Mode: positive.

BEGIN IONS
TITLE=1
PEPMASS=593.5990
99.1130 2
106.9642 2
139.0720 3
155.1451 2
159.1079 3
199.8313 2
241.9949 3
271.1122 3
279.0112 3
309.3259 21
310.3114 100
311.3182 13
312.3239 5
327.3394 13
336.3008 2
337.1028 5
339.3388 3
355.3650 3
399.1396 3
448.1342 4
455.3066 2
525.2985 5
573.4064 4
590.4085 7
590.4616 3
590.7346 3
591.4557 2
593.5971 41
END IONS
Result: Tentatively CCCCCCCCCCCCCCCCCC(=O)NCCNC(=O)CCCCCCCCCCCCCCCCC or a related isomer (C38H76N2O2, [M+H]+). A better scan would help confirm this. Confidence 0.62. tR 651 s.
Peak assignments: 309.3259 C20H41N2+; 310.3114 C20H40NO+; 593.5971 C38H77N2O2+ (precursor)
Chance of each structure for C38H76N2O2 [M+H]+: CCCCCCCCCCCCCCCCCC(=O)NCCNC(=O)CCCCCCCCCCCCCCCCC, p=0.62; CC(C)CCCCCCCCCCCCCCC(=O)NCCNC(=O)CCCCCCCCCCCCCCC(C)C, p=0.07; something else, p=0.31

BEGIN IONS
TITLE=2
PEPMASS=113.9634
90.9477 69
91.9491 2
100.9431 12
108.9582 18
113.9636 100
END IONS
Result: Reads as inorganic or metal-containing ion. Confidence 0.80. tR 668 s.

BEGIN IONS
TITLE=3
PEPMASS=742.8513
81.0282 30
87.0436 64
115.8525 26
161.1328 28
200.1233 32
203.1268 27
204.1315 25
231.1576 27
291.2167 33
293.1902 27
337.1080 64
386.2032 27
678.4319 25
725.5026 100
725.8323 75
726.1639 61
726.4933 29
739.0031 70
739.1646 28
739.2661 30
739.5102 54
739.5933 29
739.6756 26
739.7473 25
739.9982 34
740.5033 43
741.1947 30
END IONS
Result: Low-mass fragments fit 161.1328 C12H17+, 87.0436 C4H7O2+. tR 653 s.

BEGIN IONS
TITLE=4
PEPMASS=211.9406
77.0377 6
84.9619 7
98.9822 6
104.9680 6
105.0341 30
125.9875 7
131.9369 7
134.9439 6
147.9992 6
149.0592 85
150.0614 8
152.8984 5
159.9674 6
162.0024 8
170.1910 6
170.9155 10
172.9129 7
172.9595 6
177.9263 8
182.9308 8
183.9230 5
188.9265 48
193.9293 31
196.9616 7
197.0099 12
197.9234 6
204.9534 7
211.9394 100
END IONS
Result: Reads as inorganic or metal-containing ion. Confidence 0.65. tR 668 s.

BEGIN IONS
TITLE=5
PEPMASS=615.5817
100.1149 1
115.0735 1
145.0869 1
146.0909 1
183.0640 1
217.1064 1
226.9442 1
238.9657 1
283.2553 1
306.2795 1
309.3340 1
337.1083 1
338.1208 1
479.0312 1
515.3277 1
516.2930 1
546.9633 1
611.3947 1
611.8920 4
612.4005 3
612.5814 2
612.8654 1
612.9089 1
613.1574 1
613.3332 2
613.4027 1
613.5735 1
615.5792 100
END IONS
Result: Tentative composition C38H76N2NaO2+. Another ion of the same compound would help confirm this. tR 649 s.

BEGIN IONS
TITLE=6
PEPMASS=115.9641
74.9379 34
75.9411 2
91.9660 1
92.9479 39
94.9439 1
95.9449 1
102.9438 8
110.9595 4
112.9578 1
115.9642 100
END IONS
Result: Reads as inorganic or metal-containing ion. Confidence 0.80. tR 664 s.

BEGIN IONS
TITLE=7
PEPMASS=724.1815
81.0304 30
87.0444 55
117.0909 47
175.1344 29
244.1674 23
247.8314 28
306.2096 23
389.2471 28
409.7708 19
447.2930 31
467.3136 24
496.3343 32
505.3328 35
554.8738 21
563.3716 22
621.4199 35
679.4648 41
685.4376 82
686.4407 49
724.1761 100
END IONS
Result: Low-mass fragments fit 117.0909 C6H13O2+, 87.0444 C4H7O2+. tR 647 s.

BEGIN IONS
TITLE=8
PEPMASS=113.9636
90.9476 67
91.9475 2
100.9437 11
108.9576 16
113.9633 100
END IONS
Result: Reads as inorganic or metal-containing ion. Confidence 0.80. tR 666 s.

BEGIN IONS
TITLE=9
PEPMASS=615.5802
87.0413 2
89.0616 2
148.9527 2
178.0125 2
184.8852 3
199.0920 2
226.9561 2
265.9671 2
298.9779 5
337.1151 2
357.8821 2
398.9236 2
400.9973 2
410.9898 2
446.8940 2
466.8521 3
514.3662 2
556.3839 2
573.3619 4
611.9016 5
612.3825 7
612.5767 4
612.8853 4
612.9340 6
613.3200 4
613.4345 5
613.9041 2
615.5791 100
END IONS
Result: Tentative composition C38H76N2NaO2+. Another ion of the same compound would help confirm this. tR 647 s.

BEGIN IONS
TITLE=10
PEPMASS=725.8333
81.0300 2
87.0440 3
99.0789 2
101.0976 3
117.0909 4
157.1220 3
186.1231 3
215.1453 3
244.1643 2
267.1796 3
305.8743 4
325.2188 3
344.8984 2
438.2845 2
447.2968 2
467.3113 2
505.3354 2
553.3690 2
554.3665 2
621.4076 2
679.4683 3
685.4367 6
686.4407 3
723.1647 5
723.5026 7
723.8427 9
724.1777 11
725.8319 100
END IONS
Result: Low-mass fragments fit 117.0909 C6H13O2+, 87.0440 C4H7O2+. tR 646 s.

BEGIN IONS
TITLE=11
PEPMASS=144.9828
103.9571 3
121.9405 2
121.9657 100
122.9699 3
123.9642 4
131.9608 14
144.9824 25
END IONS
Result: Reads as inorganic or metal-containing ion. Confidence 0.80. tR 661 s.

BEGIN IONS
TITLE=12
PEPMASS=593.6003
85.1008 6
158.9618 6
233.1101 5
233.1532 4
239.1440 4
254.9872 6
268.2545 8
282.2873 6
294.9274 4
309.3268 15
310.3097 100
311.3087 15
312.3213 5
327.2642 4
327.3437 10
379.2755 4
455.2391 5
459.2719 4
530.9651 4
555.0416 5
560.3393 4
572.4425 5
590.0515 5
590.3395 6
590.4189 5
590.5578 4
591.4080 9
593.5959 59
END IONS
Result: Tentative composition C38H77N2O2+. Confidence 0.58. tR 649 s.
Peak assignments: 85.1008 C6H13+; 309.3268 C20H41N2+; 310.3097 C20H40NO+; 593.5959 C38H77N2O2+ (precursor)
Chance of each structure for C38H76N2O2 [M+H]+: CCCCCCCCCCCCCCCCCC(=O)NCCNC(=O)CCCCCCCCCCCCCCCCC, p=0.44; something else, p=0.56

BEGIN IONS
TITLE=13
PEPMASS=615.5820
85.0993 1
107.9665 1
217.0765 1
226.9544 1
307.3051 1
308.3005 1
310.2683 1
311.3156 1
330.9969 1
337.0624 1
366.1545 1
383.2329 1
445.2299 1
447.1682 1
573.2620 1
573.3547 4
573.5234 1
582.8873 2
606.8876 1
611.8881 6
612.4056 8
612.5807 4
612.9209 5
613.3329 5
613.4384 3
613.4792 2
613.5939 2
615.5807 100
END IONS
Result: Tentative composition C38H76N2NaO2+. Another ion of the same compound would help confirm this. tR 648 s.

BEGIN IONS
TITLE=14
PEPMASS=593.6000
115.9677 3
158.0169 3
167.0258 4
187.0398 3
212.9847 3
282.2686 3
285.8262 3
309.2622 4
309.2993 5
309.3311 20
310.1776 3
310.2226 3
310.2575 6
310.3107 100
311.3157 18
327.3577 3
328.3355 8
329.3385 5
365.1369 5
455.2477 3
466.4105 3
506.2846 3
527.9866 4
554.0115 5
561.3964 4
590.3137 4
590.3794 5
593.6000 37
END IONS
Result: Tentative composition C38H77N2O2+. Confidence 0.58. tR 650 s.
Peak assignments: 310.3107 C20H40NO+; 593.6000 C38H77N2O2+ (precursor)
Chance of each structure for C38H76N2O2 [M+H]+: CCCCCCCCCCCCCCCCCC(=O)NCCNC(=O)CCCCCCCCCCCCCCCCC, p=0.44; something else, p=0.56

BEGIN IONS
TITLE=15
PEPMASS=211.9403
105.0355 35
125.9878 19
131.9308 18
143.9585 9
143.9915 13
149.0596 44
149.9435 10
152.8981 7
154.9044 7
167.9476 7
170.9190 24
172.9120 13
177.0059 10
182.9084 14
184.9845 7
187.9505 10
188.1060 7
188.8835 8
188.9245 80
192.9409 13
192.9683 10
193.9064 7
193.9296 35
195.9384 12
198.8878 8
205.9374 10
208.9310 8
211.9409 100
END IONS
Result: Reads as inorganic or metal-containing ion. Confidence 0.65. tR 667 s.

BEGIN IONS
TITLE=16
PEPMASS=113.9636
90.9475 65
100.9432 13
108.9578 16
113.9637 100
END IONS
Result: Reads as inorganic or metal-containing ion. Confidence 0.80. tR 667 s.

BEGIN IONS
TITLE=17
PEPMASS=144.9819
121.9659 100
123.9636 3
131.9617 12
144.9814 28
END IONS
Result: Reads as inorganic or metal-containing ion. Confidence 0.80. tR 662 s.

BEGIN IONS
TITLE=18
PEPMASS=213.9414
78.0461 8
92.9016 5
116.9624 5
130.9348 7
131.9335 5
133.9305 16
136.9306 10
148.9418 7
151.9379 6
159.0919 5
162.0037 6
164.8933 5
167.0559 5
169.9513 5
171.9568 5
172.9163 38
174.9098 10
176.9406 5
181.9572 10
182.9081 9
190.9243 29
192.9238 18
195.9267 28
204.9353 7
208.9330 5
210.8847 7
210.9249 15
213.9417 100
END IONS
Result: Reads as inorganic or metal-containing ion. Confidence 0.65. tR 664 s.

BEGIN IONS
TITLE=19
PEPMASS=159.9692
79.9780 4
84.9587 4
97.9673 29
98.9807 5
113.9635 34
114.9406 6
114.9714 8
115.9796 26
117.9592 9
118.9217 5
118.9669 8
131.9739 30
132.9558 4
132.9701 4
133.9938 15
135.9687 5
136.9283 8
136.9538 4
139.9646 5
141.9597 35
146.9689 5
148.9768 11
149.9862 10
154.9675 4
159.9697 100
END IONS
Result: Reads as inorganic or metal-containing ion. Confidence 0.65. tR 668 s.

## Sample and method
Organism or sample type: Homo sapiens
MS platform: maXis
Preparation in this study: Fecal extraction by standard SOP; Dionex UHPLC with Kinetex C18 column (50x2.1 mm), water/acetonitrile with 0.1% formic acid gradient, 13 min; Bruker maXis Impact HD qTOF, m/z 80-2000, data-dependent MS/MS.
Material: feces
Data set: Danone fermentation study
